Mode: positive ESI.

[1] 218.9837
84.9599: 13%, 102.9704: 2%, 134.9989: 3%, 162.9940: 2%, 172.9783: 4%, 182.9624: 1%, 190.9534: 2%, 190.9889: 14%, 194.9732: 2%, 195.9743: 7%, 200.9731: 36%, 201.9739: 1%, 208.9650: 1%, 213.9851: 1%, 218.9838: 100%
Reads as inorganic or metal-containing ion. Observed at 0.6 min.

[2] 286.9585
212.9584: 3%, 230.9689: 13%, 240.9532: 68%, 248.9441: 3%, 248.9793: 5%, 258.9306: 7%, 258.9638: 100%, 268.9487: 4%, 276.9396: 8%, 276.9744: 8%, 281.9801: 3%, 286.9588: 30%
Reads as inorganic or metal-containing ion. Observed at 0.6 min.

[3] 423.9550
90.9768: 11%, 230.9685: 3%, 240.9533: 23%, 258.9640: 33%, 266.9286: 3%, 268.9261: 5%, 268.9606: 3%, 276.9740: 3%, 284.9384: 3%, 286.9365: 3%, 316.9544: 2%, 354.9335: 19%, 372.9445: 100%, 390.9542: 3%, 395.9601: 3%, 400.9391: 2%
Reads as inorganic or metal-containing ion. Observed at 0.6 min.

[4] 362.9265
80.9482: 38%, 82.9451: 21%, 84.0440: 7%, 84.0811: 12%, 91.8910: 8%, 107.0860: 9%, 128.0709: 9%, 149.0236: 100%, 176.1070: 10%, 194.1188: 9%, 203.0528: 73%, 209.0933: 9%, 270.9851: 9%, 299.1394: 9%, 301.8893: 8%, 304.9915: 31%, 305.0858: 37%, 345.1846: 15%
Reads as inorganic or metal-containing ion. A better scan would help confirm this. Observed at 0.6 min.

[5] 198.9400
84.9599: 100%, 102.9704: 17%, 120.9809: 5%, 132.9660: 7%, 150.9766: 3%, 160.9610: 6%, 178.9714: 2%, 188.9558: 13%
Reads as inorganic or metal-containing ion. Observed at 0.6 min.

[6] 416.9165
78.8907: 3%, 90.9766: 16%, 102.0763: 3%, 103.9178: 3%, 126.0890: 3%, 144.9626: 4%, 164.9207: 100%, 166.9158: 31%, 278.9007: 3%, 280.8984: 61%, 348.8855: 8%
Reads as inorganic or metal-containing ion. Observed at 0.6 min.

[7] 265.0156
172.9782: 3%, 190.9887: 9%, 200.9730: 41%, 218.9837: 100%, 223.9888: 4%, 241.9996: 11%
Reads as metal adduct ion. Observed at 0.6 min.

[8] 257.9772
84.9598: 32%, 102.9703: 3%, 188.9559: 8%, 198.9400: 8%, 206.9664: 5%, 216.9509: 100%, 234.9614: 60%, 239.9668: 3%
Reads as inorganic or metal-containing ion. Observed at 0.6 min.

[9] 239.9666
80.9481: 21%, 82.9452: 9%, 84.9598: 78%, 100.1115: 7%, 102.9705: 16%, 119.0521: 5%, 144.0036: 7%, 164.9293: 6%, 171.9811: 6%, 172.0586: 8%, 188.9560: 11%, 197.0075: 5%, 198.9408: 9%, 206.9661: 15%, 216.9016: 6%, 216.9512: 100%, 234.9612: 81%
Reads as inorganic or metal-containing ion. Observed at 0.6 min.

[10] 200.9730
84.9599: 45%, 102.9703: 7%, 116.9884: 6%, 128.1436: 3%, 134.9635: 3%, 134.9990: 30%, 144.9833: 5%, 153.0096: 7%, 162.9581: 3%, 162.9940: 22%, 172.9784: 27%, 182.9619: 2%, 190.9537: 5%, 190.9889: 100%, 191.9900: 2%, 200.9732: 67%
Probably not a sample metabolite as such: calcium adduct ion, CaC8H3NO3+. Observed at 0.6 min.

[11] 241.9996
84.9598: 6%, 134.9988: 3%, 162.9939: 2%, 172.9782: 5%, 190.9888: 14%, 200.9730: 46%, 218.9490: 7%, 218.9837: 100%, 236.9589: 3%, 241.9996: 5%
Reads as inorganic or metal-containing ion. Observed at 0.6 min.

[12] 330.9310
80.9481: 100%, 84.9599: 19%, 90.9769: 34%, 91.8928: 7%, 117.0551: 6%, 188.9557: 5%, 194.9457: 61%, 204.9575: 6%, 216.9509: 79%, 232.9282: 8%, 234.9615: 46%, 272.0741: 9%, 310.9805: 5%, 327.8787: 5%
Reads as inorganic or metal-containing ion. Observed at 0.6 min.

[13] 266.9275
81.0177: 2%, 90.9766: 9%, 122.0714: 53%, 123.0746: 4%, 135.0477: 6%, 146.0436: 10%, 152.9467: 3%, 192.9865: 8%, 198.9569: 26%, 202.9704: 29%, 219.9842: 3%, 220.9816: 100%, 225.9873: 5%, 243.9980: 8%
Reads as inorganic or metal-containing ion. Observed at 0.6 min.

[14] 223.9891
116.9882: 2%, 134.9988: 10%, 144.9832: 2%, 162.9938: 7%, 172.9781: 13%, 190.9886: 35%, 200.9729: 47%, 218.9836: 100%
Reads as metal adduct ion. Observed at 0.6 min.

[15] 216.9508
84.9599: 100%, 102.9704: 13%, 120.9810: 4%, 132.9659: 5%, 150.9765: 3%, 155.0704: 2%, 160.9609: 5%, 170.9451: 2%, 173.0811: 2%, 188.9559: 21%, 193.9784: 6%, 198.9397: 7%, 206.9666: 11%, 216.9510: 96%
Reads as inorganic or metal-containing ion. Observed at 0.6 min.

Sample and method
Source given for the study: Ocean Environmental Samples
Acquired on: Q Exactive
This injection: method: Q Exactive LC-MS
Title: 220420 PlumesBlooms EnvMetabOrbi
